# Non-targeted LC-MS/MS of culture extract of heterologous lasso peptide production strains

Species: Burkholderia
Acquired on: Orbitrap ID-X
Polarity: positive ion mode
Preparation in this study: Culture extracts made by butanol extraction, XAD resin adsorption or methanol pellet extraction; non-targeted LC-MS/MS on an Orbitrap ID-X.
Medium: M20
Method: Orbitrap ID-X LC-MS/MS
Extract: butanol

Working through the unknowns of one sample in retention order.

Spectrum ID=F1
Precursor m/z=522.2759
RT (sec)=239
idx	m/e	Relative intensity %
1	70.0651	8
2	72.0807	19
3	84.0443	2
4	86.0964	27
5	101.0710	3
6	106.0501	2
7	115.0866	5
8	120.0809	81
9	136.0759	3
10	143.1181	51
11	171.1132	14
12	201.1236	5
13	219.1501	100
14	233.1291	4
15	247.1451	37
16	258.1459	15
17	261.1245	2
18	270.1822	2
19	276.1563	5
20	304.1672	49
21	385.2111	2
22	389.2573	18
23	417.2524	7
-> Likely formula C24H36N6O7 ([M+H]+, ion C24H37N6O7+). Class: Polypeptides. What was isolated is the M+1 isotope of that ion. Confidence 0.84.

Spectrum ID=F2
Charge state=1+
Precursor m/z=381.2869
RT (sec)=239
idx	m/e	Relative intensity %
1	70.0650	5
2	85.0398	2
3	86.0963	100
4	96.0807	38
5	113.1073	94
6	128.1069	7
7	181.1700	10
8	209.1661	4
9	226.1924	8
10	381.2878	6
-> Best ion formula, uncertain: C20H37N4O3+. Class: Carboxylic acids and derivatives. Confidence 0.80.
Chance of each structure: CC(=O)NC(CC(C)C)C(=O)NC(CC(C)C)C(=O)NC1C=NCCCC1 as [M+H]+ (0.17); CC(=O)NC(CC(C)C)C(=O)NC(CC(C)C)C(=O)NC(C=O)CCCCN as [M+H-H2O]+ (0.08); CCC(C)C(NC(C)=O)C(=O)NC(CC(C)C)C(=O)NC1C=NCCCC1 as [M+H]+ (0.04); other (0.71)
Peaks: 70.0650 C4H8N+; 86.0963 C5H12N+; 96.0807 C6H10N+; 113.1073 C6H13N2+; 128.1069 C7H14NO+; 181.1700 C11H21N2+; 381.2878 C20H37N4O3+ (precursor)

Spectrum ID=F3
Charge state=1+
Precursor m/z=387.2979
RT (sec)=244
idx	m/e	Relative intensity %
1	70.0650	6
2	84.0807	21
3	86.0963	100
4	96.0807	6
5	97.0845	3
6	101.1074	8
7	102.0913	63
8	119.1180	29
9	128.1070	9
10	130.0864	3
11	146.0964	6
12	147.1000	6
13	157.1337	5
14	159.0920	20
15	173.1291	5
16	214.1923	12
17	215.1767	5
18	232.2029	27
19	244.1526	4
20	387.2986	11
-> By mass alone: 159.0920 C10H11N2+, 157.1337 C8H17N2O+, 146.0964 C10H12N+, 128.1070 C7H14NO+, 119.1180 C5H15N2O+, 102.0913 C5H12NO+, 101.1074 C5H13N2+, 96.0807 C6H10N+, 86.0963 C5H12N+, 84.0807 C5H10N+, 70.0650 C4H8N+. Formula candidates: C19H39N4O4+ 0.25. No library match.

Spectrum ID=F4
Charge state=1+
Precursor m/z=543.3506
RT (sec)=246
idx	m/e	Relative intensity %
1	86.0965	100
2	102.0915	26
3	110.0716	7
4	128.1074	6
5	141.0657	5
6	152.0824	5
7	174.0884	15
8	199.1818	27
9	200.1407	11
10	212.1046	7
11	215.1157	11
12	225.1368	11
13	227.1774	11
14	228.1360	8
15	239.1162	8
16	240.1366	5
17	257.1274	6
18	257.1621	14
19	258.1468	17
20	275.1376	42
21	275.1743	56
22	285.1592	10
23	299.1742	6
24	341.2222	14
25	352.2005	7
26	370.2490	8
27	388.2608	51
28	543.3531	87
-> By mass alone: 141.0657 C6H9N2O2+, 128.1074 C7H14NO+, 102.0915 C5H12NO+, 86.0965 C5H12N+. No formula scored well. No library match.

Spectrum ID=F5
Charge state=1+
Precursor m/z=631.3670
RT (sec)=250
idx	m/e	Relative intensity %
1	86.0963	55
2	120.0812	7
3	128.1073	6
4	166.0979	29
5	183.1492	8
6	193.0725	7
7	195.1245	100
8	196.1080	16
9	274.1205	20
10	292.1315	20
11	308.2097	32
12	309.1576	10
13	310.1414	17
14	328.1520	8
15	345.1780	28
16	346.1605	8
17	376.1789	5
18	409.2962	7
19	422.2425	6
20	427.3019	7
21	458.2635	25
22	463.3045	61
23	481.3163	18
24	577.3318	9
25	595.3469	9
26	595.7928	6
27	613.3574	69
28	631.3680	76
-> By mass alone: 128.1073 C7H14NO+, 120.0812 C8H10N+, 86.0963 C5H12N+. No formula scored well. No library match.

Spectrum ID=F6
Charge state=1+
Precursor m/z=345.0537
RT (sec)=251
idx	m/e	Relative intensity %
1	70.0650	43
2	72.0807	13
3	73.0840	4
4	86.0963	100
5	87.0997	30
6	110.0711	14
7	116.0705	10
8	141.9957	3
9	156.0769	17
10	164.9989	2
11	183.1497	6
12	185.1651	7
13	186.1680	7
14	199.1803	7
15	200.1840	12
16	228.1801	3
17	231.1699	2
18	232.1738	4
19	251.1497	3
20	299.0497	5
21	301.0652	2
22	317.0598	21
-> By mass alone: 116.0705 C5H10NO2+, 110.0711 C5H8N3+, 86.0963 C5H12N+, 72.0807 C4H10N+, 70.0650 C4H8N+. Formula candidates: C16H13N2O5S+ 0.20. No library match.

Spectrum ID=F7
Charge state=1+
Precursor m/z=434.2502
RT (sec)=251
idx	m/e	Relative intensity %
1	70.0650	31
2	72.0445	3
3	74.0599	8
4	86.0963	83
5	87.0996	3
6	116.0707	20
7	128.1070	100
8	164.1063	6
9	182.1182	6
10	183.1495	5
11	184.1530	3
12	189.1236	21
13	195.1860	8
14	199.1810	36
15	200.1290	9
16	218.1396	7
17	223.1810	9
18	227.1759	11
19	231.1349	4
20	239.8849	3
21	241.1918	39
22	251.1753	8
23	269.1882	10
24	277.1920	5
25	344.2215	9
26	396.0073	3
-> By mass alone: 128.1070 C7H14NO+, 116.0707 C5H10NO2+, 86.0963 C5H12N+, 74.0599 C3H8NO+, 70.0650 C4H8N+. Formula candidates: C19H36N3O8+ 0.23. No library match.

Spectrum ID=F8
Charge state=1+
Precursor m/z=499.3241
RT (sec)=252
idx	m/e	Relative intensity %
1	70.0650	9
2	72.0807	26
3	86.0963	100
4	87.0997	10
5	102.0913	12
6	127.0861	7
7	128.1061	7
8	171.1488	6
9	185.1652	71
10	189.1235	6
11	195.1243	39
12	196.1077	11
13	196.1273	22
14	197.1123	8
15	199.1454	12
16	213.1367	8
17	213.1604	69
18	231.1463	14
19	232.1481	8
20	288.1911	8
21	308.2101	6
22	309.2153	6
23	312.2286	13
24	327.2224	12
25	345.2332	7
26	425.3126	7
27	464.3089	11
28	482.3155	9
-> By mass alone: 102.0913 C5H12NO+, 86.0963 C5H12N+, 72.0807 C4H10N+, 70.0650 C4H8N+. No formula scored well. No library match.

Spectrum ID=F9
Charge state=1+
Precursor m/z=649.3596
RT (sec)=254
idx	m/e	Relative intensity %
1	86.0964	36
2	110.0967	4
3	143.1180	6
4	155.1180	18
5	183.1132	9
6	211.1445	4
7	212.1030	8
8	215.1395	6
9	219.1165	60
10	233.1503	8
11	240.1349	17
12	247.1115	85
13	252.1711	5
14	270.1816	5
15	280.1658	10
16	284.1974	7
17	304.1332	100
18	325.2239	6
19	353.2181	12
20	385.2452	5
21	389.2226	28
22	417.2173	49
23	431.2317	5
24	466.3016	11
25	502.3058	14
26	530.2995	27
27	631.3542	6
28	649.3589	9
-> Best ion formula, uncertain: C28H53N6O9S+. Confidence 0.63.
Chance of each structure for C28H52N6O9S [M+H]+: CCC(C)C(NC(=O)C(N)CO)C(=O)NC(CS)C(=O)NC(CC(C)C)C(=O)NC(C(=O)NC(C(=O)O)C(C)O)C(C)CC (in silico) (0.11); CCC(C)C(NC(=O)C(CCS(C)=O)NC(=O)C(N)C(C)C)C(=O)NC(CO)C(=O)NC(C)C(=O)NC(CC(C)C)C(=O)O (in silico) (0.03); other (0.86)
Peaks: 86.0964 C5H12N+; 143.1180 C7H15N2O+; 155.1180 C8H15N2O+; 183.1132 C9H15N2O2+; 212.1030 C9H14N3O3+; 215.1395 C10H19N2O3+; 240.1349 C11H18N3O3+; 252.1711 C13H22N3O2+; 270.1816 C13H24N3O3+; 280.1658 C14H22N3O3+; 284.1974 C14H26N3O3+; 325.2239 C16H29N4O3+; 385.2452 C18H33N4O5+; 417.2173 C18H33N4O5S+; 649.3589 C28H53N6O9S+ (precursor)

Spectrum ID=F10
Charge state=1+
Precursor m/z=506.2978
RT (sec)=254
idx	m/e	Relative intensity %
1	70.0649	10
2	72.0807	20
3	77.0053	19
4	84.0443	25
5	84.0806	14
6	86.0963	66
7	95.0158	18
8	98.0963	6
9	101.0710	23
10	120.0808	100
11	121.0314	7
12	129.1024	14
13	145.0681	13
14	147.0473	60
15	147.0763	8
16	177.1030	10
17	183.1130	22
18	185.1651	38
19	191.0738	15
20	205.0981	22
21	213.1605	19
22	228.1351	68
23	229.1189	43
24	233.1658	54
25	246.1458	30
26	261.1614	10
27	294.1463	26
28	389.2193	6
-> Best ion formula, uncertain: C25H40N5O6+. Class: Polypeptides. Confidence 0.84.
Peaks: 70.0649 C4H8N+; 72.0807 C4H10N+; 84.0443 C4H6NO+; 84.0806 C5H10N+; 86.0963 C5H12N+; 98.0963 C6H12N+; 101.0710 C4H9N2O+; 120.0808 C8H10N+; 129.1024 C6H13N2O+; 147.0763 C5H11N2O3+; 177.1030 C10H13N2O+; 183.1130 C9H15N2O2+; 185.1651 C10H21N2O+; 191.0738 C14H9N+•; 205.0981 C11H13N2O2+; 213.1605 C11H21N2O2+; 228.1351 C10H18N3O3+; 229.1189 C10H17N2O4+; 233.1658 C14H21N2O+; 246.1458 C10H20N3O4+; 294.1463 C16H22O5+•; 389.2193 C20H29N4O4+

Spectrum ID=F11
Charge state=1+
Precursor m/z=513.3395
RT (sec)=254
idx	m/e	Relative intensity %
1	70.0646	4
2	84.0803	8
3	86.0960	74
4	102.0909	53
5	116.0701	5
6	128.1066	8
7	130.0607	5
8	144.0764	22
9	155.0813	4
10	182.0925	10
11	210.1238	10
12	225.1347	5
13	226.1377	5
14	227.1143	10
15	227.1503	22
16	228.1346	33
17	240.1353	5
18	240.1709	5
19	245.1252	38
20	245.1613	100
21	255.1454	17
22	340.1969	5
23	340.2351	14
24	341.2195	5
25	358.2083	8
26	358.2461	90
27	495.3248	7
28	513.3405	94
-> By mass alone: 144.0764 C5H10N3O2+, 86.0960 C5H12N+, 84.0803 C5H10N+. No formula scored well. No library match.

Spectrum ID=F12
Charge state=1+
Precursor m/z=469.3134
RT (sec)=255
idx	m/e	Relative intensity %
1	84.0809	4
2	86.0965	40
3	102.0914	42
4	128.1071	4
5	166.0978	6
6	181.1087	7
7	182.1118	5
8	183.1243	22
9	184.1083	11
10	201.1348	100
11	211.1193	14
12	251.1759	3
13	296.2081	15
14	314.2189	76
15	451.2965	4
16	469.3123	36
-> Best ion formula, uncertain: C22H41N6O5+. Another ion of the same compound would help confirm this. Confidence 0.55.
Peaks: 86.0965 C5H12N+; 102.0914 C5H12NO+; 166.0978 C8H12N3O+; 181.1087 C8H13N4O+; 183.1243 C8H15N4O+; 184.1083 C8H14N3O2+; 201.1348 C8H17N4O2+; 211.1193 C9H15N4O2+; 296.2081 C14H26N5O2+; 314.2189 C14H28N5O3+; 469.3123 C22H41N6O5+ (precursor)

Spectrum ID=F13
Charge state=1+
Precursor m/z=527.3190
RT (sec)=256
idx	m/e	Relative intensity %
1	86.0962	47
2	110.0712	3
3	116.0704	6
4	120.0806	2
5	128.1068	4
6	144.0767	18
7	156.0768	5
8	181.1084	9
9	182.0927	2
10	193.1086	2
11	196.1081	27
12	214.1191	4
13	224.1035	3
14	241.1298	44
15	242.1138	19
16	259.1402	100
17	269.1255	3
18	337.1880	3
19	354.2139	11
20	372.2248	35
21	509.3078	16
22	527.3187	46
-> Best ion formula, uncertain: C24H43N6O7+. Confidence 0.73.
Peaks: 86.0962 C5H12N+; 116.0704 C5H10NO2+; 144.0767 C5H10N3O2+; 156.0768 C6H10N3O2+; 181.1084 C8H13N4O+; 196.1081 C9H14N3O2+; 241.1298 C10H17N4O3+; 242.1138 C10H16N3O4+; 259.1402 C10H19N4O4+; 354.2139 C16H28N5O4+; 372.2248 C16H30N5O5+; 509.3078 C24H41N6O6+; 527.3187 C24H43N6O7+ (precursor)

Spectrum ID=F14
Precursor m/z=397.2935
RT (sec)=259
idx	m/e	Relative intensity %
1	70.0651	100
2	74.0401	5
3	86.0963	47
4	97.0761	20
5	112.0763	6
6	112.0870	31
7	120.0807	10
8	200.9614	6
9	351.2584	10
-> By mass alone: 120.0807 C8H10N+, 112.0870 C5H10N3+, 112.0763 C6H10NO+, 97.0761 C5H9N2+, 86.0963 C5H12N+, 70.0651 C4H8N+. Formula candidates: C19H37N6O3+ 0.19. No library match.

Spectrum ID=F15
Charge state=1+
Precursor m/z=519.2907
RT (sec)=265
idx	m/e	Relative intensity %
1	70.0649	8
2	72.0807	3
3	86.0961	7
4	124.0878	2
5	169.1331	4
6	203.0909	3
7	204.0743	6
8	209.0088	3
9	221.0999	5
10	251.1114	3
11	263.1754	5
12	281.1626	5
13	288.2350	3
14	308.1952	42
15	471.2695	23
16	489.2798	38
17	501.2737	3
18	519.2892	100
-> Best ion formula, uncertain: C23H40N6NaO6+. Confidence 0.51.
Peaks: 70.0649 C4H8N+; 72.0807 C4H10N+; 86.0961 C5H12N+; 124.0878 C6H10N3+; 169.1331 C9H17N2O+; 204.0743 C8H11N3NaO2+; 209.0088 C9H5O6+; 251.1114 C9H16N4NaO3+; 263.1754 C15H23N2O2+; 281.1626 C16H22N2NaO+; 308.1952 C14H27N3NaO3+; 471.2695 C22H36N6NaO4+; 489.2798 C22H38N6NaO5+; 519.2892 C23H40N6NaO6+ (precursor)

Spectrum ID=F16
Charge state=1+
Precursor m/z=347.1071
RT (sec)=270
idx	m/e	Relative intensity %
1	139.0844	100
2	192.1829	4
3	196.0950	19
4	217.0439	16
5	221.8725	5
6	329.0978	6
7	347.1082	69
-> Formula candidates: C11H20N2NaO9+ 0.86. If right, neutral C11H20N2O9, [M+Na]+. Under C11H20N2NaO9+: main product ions: 217.0439 C5H10N2NaO6+, 196.0950 C8H15NNaO3+, 139.0844 C5H12N2NaO+. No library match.

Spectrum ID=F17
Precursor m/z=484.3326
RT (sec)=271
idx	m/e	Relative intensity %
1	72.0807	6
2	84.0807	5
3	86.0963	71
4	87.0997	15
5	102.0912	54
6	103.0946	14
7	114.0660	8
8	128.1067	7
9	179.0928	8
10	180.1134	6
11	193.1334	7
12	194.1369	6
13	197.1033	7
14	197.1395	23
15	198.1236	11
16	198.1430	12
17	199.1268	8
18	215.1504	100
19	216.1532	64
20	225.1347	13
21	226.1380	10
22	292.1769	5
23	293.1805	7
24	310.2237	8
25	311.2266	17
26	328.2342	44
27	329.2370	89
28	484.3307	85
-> By mass alone: 114.0660 C4H8N3O+, 102.0912 C5H12NO+, 86.0963 C5H12N+, 84.0807 C5H10N+, 72.0807 C4H10N+. Formula candidates: C24H46N5O3S+ 0.27. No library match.

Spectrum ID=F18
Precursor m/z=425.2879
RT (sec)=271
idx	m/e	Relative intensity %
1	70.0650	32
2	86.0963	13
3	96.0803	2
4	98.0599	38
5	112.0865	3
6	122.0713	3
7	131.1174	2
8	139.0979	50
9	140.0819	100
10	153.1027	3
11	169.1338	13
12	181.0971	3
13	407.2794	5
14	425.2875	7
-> Formula candidates: C20H37N6O4+ 0.79. If right, neutral C20H36N6O4, [M+H]+. Under C20H37N6O4+: fragments: 169.1338 C9H17N2O+, 140.0819 C6H10N3O+, 139.0979 C6H11N4+, 98.0599 C5H8NO+, 86.0963 C5H12N+, 70.0650 C4H8N+. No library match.

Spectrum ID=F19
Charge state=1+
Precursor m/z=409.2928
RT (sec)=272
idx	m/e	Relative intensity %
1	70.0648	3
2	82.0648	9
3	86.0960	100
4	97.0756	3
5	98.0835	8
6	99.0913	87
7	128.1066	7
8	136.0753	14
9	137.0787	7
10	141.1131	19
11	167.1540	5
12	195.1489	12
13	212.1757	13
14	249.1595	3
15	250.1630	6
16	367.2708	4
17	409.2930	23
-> Composition C20H37N6O3+; not identified further. Class: Carboxylic acids and derivatives. Confidence 0.98.
Chance of each structure for C20H38N6O4 [M+H-H2O]+: leupeptin, CC(=O)NC(CC(C)C)C(=O)NC(CC(C)C)C(=O)NC(C=O)CCCNC(=N)N (0.30); other (0.70)
Peaks: 82.0648 C5H8N+; 86.0960 C5H12N+; 99.0913 C5H11N2+; 128.1066 C7H14NO+; 136.0753 C8H10NO+; 141.1131 C6H13N4+; 167.1540 C10H19N2+; 195.1489 C11H19N2O+; 212.1757 C11H22N3O+; 367.2708 C19H35N4O3+; 409.2930 C20H37N6O3+ (precursor)
